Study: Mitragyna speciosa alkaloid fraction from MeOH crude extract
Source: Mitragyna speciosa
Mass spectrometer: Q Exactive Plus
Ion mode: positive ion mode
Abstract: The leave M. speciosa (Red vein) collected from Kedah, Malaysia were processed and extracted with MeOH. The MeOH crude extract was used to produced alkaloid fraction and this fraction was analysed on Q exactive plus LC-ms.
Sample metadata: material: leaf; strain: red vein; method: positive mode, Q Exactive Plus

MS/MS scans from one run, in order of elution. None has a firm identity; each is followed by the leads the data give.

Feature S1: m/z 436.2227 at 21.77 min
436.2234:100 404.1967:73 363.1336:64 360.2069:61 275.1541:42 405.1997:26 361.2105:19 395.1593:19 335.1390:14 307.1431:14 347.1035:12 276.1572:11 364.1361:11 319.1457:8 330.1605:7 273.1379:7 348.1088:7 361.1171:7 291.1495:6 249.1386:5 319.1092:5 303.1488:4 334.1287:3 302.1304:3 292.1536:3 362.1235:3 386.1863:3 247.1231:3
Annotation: Ion formula probably C25H30N3O4+. Estimated probability 0.57.
Peak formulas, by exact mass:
m/z 249.1386 C17H17N2+
m/z 273.1379 C19H17N2+
m/z 275.1541 C19H19N2+
m/z 291.1495 C19H19N2O+
m/z 303.1488 C20H19N2O+
m/z 307.1431 C19H19N2O2+
m/z 319.1092 C19H15N2O3+
m/z 319.1457 C20H19N2O2+
m/z 330.1605 C21H20N3O+
m/z 335.1390 C20H19N2O3+
m/z 360.2069 C23H26N3O+ (loss of C2H4O3)
m/z 363.1336 C21H19N2O4+ (loss of C4H11N)
m/z 404.1967 C24H26N3O3+ (loss of CH4O)
m/z 436.2234 C25H30N3O4+ precursor

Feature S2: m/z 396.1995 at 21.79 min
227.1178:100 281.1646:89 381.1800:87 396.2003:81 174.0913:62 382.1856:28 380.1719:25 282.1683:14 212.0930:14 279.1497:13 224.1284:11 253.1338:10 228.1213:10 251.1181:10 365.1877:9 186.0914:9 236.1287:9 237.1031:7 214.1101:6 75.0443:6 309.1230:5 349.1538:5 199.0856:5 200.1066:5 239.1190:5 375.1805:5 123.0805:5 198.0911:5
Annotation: C23H27N2O4+; most likely C23H26N2O4 as [M+H]+. No structure assigned. The selected precursor is its M+1 isotope peak. Estimated probability 0.81.

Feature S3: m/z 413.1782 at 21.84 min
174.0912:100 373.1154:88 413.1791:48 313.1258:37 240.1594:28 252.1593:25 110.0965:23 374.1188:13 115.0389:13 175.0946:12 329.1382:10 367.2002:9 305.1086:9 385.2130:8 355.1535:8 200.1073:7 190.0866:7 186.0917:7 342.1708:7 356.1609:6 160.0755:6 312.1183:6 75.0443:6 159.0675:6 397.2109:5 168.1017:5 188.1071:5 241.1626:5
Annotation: The ion is C18H30NaO9+. Another ion of the same compound would help confirm this.

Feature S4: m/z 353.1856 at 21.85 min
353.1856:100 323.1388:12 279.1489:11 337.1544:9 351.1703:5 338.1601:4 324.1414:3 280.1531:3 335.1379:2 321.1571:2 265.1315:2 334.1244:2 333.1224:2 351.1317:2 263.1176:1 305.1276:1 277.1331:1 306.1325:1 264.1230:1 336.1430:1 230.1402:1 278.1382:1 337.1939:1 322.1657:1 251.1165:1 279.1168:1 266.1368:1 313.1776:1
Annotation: C21H25N2O3+; most likely C21H24N2O3 as [M+H]+. No structure assigned. Estimated probability 0.84.
Peak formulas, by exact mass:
m/z 263.1176 C17H15N2O+ (loss of C4H10O2)
m/z 277.1331 C18H17N2O+ (loss of C3H8O2)
m/z 279.1489 C18H19N2O+ (loss of C3H6O2)
m/z 305.1276 C19H17N2O2+ (loss of C2H8O)
m/z 323.1388 C19H19N2O3+ (loss of C2H6)
m/z 337.1544 C20H21N2O3+ (loss of CH4)
m/z 353.1856 C21H25N2O3+ precursor

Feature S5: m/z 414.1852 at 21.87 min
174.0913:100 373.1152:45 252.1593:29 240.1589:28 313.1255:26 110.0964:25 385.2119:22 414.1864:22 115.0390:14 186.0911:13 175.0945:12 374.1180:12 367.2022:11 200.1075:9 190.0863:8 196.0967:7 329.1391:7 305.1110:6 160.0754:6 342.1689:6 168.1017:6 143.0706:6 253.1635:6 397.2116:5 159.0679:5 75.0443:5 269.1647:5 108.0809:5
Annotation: Low-mass fragments fit 143.0706 C7H11O3+, 115.0390 C5H7O3+, 110.0964 C7H12N+, 75.0443 C3H7O2+. No formula scored well. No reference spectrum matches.

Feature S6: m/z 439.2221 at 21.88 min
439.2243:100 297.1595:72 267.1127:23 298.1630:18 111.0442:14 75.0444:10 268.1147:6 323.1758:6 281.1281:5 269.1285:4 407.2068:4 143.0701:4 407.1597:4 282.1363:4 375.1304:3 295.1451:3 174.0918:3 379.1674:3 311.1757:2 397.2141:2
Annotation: Low-mass fragments fit 75.0444 C3H7O2+. Tentative formulas, best first: C25H31N2O5+, score 0.39. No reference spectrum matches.

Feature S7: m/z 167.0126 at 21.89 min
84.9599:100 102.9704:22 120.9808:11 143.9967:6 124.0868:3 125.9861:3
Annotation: Likely inorganic or metal-containing ion. Estimated probability 0.80.

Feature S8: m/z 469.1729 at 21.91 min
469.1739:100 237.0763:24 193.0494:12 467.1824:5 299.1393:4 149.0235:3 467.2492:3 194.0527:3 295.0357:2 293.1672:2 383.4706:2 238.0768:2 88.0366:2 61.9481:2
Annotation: C23H30KN2O6+; most likely C23H30N2O6 as [M+K]+. No structure assigned. Another ion of the same compound would help confirm this. Estimated probability 0.84.
Peak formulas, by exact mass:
m/z 149.0235 C8H5O3+
m/z 193.0494 C10H9O4+
m/z 237.0763 C12H13O5+
m/z 293.1672 C19H26K+
m/z 295.0357 C15H12KO4+
m/z 469.1739 C23H30KN2O6+ precursor
